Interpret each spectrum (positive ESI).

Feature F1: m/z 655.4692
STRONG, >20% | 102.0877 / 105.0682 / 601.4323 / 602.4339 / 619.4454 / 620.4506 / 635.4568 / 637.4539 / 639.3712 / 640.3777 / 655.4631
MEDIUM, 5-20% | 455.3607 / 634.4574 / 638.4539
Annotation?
Precursor loses H2O to 637.4539, HF to 635.4568, 2 H2O to 619.4454, 3 H2O to 601.4323. Retention time: 19.6 min.

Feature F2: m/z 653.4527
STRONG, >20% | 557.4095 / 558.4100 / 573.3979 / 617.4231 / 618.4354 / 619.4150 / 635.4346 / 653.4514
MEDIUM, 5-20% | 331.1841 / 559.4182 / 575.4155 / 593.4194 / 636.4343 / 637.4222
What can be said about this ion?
Precursor loses H2O to 635.4346, 2 H2O to 617.4231. Retention time: 20.6 min.

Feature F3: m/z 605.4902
STRONG, >20% | 551.4565 [C36H59N2O2+ loss of 3 H2O] / 552.4581 / 569.4660 [C36H61N2O3+ loss of 2 H2O] / 570.4700 / 587.4771 [C36H63N2O4+ loss of H2O] / 605.4862 [precursor]
MEDIUM, 5-20% | 337.2554 / 553.4606 / 571.4636 / 588.4742
WEAK, <5% | 95.0791 / 295.1300 / 319.2384 / 589.4815
Annotation?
Ion C36H65N2O5+, likely [M+H]+ of C36H64N2O5; structure open. Retention time: 19.5 min.

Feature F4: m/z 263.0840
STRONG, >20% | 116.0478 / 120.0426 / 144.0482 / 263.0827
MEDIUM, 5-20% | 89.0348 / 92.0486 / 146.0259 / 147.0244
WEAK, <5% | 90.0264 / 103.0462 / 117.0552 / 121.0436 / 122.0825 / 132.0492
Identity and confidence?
Formula candidates: C13H15N2O2S+ (82% of fragment height). Retention time: 19.4 min.

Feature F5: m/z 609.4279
STRONG, >20% | 573.4010 [C37H53N2O3+ loss of 2 H2O] / 574.3977 / 591.4141 [C37H55N2O4+ loss of H2O] / 592.4111 / 609.4215 [precursor]
MEDIUM, 5-20% | 102.0905 [C5H12NO+] / 119.1152 / 284.2431 / 337.2518 [C24H33O+] / 348.1074 / 455.3612 / 462.2486 / 575.3922 / 593.4236
Best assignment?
Tentative composition C37H57N2O5+. Retention time: 20.6 min.

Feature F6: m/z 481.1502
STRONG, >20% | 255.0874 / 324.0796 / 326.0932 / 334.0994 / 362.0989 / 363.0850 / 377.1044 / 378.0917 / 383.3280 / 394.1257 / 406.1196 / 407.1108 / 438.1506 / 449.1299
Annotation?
Precursor loses C2H5NO2 to 406.1196. Formula candidates: C27H21N4O5+ (86% of fragment height). Retention time: 20.1 min.

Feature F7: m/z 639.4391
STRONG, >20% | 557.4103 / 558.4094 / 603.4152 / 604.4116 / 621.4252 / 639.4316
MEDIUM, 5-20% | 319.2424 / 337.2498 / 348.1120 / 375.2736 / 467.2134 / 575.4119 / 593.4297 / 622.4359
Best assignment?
Precursor loses H2O to 621.4252, 2 H2O to 603.4152, CH2O2 to 593.4297. Formula candidates: C38H59N2O6+ (87% of fragment height). If right, neutral C38H58N2O6, [M+H]+. Assuming C38H59N2O6+: assigned ions: 621.4252 C38H57N2O5+, 603.4152 C38H55N2O4+, 593.4297 C37H57N2O4+, 558.4094 C34H56NO5+, 557.4103 C37H53N2O2+, 319.2424 C24H31+. Retention time: 20.4 min.

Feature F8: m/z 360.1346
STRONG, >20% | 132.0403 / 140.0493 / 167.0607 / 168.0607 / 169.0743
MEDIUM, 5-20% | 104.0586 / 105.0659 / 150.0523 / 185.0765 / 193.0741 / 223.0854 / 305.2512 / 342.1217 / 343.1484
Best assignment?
Precursor loses H2O to 342.1217. Formula candidates: C21H18N3O3+ (73% of fragment height). Assuming C21H18N3O3+: fragment formulas: 342.1217 C21H16N3O2+, 223.0854 C14H11N2O+, 193.0741 C13H9N2+, 169.0743 C11H9N2+, 167.0607 C11H7N2+, 150.0523 C8H8NO2+, 140.0493 C10H6N+, 132.0403 C3H6N3O3+, 105.0659 C3H9N2O2+. Retention time: 20.5 min.

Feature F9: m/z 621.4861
STRONG, >20% | 102.0895 [C5H12NO+] / 567.4500 [C36H59N2O3+ loss of 3 H2O] / 568.4546 / 585.4608 [C36H61N2O4+ loss of 2 H2O] / 586.4639 / 603.4716 [C36H63N2O5+ loss of H2O] / 604.4760 / 621.4817 [precursor]
MEDIUM, 5-20% | 319.2410 [C24H31+] / 337.2535 / 455.3590 / 456.3643 / 569.4586 / 587.4657
Which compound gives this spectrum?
Tentative composition C36H65N2O6+. Retention time: 19.9 min.
Possible structures for C36H64N2O6 [M+H]+ (probability): CC(CCC(=O)O)C1CCC2C3C(O)CC4CC(OC(=O)CCCCCCCCCNCCN)CCC4(C)C3CC(O)C12C (0.10); not listed (0.90)

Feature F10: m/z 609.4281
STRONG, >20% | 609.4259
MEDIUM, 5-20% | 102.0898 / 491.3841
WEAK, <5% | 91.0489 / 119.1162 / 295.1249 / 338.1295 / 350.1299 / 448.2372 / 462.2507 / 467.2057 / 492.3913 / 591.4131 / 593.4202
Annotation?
Precursor loses H2O to 591.4131. By mass alone: 119.1162 C5H15N2O+. Retention time: 19.4 min.

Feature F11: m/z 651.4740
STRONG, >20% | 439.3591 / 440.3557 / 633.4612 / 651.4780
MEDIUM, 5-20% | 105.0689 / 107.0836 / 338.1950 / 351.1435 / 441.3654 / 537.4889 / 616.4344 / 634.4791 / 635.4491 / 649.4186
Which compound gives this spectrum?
Precursor loses H2O to 633.4612. Formula candidates: C40H63N2O5+ (78% of fragment height). Retention time: 19.8 min.

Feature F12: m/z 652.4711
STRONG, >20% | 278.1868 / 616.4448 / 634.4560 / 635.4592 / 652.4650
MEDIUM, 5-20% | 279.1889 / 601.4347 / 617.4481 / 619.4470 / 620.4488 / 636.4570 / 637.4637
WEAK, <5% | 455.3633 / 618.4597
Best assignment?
Precursor loses H2O to 634.4560, 2 H2O to 616.4448. Formula candidates: C37H67NO6P+ (81% of fragment height). Retention time: 19.6 min.

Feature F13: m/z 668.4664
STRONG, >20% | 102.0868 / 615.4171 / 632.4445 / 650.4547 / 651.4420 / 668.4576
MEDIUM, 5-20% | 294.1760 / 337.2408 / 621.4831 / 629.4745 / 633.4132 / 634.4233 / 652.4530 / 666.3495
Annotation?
Precursor loses H2O to 650.4547, 2 H2O to 632.4445. Formula candidates: C35H67NNaO9+ (75% of fragment height). Retention time: 19.8 min.

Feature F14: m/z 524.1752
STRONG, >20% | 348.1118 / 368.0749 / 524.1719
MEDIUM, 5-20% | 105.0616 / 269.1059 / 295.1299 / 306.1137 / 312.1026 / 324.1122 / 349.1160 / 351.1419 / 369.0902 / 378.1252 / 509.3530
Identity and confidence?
Formula candidates: C24H30NO12+ (84% of fragment height); C28H30NO7S+ (88% of fragment height). Retention time: 20.7 min.

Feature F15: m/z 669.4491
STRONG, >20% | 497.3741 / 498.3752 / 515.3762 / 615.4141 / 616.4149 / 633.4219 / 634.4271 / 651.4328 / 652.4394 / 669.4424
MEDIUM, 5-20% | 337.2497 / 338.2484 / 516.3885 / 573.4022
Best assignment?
Precursor loses H2O to 651.4328, 2 H2O to 633.4219, 3 H2O to 615.4141. Retention time: 19.7 min.

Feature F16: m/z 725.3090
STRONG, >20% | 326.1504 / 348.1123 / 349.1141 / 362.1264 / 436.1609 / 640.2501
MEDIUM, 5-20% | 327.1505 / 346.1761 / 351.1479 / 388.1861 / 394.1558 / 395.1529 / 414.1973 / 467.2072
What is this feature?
Formula candidates: C29H49N4O17+ (100% of fragment height). Retention time: 20.5 min.

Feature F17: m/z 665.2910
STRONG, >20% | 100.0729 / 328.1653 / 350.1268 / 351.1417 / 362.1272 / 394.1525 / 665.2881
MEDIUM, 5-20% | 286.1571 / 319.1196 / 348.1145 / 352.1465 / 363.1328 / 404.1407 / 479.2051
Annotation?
Unknown. Retention time: 20.1 min.

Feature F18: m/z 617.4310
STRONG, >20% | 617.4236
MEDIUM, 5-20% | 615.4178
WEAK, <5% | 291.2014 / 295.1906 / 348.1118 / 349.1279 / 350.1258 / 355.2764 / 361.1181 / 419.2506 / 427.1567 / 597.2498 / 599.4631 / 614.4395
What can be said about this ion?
Composition C37H58N2NaO4+; not identified further. This ion alone may not settle the call. Retention time: 20.6 min.

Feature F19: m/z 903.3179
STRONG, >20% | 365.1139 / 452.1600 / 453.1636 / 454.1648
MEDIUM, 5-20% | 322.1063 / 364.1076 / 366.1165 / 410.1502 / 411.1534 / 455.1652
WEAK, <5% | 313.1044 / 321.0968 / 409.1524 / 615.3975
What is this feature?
Tentative composition C54H43N6O8+. This ion alone may not settle the call. Retention time: 19.2 min.

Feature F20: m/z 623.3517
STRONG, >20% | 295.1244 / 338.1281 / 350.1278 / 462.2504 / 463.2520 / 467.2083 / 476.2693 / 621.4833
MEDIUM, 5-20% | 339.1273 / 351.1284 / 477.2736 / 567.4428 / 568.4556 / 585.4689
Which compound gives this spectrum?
Formula candidates: C39H47N2O5+ (73% of fragment height). Retention time: 20.3 min.

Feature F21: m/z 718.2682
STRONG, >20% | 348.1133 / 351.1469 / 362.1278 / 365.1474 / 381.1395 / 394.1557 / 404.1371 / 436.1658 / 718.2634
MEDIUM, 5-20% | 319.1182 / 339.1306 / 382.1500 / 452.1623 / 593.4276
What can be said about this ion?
Precursor loses C12H20O10 to 394.1557. Formula candidates: C35H44NO15+ (95% of fragment height). Retention time: 19.3 min.

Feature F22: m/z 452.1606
STRONG, >20% | 321.1019 [C22H13N2O+] / 364.1068 [C23H14N3O2+ loss of C4H8O2] / 452.1595 [precursor]
MEDIUM, 5-20% | 268.0992 / 293.1046 [C21H13N2+] / 294.1129 [C18H16NO3+] / 322.1066 / 351.1110 [C23H15N2O2+] / 365.1114 / 409.1540 [C26H21N2O3+ loss of HNCO]
WEAK, <5% | 269.1074 [C19H13N2+] / 295.1192 / 309.1078 [C19H17O4+] / 336.1115 [C22H14N3O+]
Which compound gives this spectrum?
Ion C27H22N3O4+, likely [M+H]+ of C27H21N3O4; structure open. Retention time: 19.1 min.

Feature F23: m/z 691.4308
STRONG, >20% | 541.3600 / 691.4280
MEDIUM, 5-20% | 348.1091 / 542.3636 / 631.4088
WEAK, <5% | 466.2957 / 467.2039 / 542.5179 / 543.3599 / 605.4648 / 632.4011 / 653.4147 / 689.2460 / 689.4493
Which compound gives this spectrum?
Precursor loses C2H4O2 to 631.4088. Formula candidates: C39H60N2NaO7+ (84% of fragment height); C41H59N2O7+ (84% of fragment height). Retention time: 19.7 min.

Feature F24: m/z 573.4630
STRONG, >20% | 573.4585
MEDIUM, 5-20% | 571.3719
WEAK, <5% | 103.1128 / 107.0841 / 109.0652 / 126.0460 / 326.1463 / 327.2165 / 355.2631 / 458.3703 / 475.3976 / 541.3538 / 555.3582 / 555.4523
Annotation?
Precursor loses H2O to 555.4523. By mass alone: 103.1128 C6H15O+. Retention time: 20.0 min.

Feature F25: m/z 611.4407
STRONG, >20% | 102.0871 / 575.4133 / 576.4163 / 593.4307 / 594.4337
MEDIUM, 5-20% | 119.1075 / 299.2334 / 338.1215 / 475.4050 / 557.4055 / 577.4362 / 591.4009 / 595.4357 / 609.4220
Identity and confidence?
Precursor loses H2O to 593.4307, 2 H2O to 575.4133. By mass alone: 119.1075 C6H15O2+. Formula candidates: C32H59N4O7+ (86% of fragment height). Retention time: 20.8 min.

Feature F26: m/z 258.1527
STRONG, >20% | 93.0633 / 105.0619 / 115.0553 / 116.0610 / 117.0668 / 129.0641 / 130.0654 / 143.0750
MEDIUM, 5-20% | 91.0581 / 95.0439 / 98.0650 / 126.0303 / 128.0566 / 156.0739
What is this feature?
Formula candidates: C13H24NO2S+ (49% of fragment height). Retention time: 20.7 min.

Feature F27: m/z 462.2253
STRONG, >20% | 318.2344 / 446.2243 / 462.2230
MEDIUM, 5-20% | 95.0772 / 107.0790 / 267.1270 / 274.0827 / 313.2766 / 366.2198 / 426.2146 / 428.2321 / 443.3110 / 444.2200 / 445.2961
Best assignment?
Precursor loses H2S to 428.2321. Retention time: 20.6 min.

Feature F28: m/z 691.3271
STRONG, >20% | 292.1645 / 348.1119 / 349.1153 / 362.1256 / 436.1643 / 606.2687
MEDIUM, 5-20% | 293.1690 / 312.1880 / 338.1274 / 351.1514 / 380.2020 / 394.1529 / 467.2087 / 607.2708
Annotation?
No annotation. Retention time: 20.4 min.

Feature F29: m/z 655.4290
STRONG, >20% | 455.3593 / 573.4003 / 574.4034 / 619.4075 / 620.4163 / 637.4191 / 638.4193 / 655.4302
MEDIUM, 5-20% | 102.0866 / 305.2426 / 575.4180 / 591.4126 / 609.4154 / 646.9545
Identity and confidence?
Precursor loses H2O to 637.4191, 2 H2O to 619.4075, CH2O2 to 609.4154, CH2O2 + H2O to 591.4126. Formula candidates: C38H59N2O7+ (88% of fragment height). Retention time: 20.5 min.

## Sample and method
Source: Streptomyces fradiae
MS platform: micrOTOF-Q II
Preparation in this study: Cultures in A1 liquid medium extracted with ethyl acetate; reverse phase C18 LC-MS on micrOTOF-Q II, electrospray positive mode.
Extract: ethyl acetate
Method: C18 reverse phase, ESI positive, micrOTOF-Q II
Material: bacterial culture extract
Medium: A1 liquid medium
Insecticidal activity class: A
Dataset: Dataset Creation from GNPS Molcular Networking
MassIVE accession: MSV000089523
